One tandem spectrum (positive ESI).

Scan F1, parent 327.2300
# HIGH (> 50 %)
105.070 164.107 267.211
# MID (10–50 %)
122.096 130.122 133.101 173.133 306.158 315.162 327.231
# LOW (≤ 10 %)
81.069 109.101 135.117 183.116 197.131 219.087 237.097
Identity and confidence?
Tentative composition C22H31O2+. A better scan would help confirm this. tR 321 s.

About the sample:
Organism: Dichothrix
Mass spectrometer: impact II
Preparation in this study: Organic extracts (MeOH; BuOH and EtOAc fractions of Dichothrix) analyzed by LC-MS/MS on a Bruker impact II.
Extract: ethyl acetate
Project: Sea Urchin Feeding studies
Repository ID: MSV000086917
